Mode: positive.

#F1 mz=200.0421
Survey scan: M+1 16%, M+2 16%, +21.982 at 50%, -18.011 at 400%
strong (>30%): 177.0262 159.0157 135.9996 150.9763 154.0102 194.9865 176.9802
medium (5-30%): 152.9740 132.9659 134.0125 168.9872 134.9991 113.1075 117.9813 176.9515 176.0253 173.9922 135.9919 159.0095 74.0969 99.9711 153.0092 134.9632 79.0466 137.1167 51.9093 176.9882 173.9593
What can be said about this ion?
Not annotated. Retention 1374 s. CE 35.

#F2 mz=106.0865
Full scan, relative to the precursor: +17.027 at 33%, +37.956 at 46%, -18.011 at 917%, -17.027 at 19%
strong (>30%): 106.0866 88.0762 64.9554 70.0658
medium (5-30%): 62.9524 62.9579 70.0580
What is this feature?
Ion formula probably C4H12NO2+. Another ion of the same compound would help confirm this. Retention 1384 s. CE 35.
Peak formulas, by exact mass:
- 106.0866 C4H12NO2+ precursor
- 88.0762 C4H10NO+
- 70.0658 C4H8N+

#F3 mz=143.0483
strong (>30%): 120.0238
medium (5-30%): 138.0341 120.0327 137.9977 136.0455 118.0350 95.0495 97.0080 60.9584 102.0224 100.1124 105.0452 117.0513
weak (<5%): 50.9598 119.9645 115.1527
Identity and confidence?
Small ions: 95.0495 C6H7O+. The spectrum may be mixed. Retention 1387 s. CE 35.

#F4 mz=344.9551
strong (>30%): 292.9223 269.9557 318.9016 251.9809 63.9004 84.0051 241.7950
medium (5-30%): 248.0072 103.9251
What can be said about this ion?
Likely inorganic or metal-containing ion. Retention 1394 s. CE 35.

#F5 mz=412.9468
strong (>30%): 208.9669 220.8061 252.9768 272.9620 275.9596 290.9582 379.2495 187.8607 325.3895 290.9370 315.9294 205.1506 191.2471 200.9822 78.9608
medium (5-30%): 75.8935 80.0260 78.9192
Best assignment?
Likely inorganic or metal-containing ion. Retention 1396 s. CE 35.

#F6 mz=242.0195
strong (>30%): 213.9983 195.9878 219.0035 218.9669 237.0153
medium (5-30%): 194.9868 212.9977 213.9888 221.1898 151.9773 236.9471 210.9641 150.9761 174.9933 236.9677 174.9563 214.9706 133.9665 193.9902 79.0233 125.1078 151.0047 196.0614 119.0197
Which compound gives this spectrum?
Unassigned. The spectrum may be mixed. Retention 1398 s. CE 35.

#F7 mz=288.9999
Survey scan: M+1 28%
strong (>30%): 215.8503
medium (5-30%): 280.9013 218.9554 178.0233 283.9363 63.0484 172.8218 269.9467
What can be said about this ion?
Likely inorganic or metal-containing ion. Retention 1418 s. CE 35.

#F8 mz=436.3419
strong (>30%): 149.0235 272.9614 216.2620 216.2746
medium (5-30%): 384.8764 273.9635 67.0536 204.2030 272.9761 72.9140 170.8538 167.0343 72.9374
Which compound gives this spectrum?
Composition C26H46NO4+; not identified further. Much of the strong signal is not assigned to this ion. Retention 1420 s. CE 35.

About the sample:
Acquired on: Q Exactive
Preparation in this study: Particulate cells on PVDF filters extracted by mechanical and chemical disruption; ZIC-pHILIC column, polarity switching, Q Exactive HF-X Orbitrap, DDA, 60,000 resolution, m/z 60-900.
Setting: Puget Sound seawater, 8 m depth, summer
Latitude and longitude as deposited: 48.15 N, 123.01 W
Treatment: 13C7,15N-labelled homarine
Time: 24 hours
Dose: 90 nM
Material: marine particulate matter on filter
Method: HILIC positive mode DDA
Study: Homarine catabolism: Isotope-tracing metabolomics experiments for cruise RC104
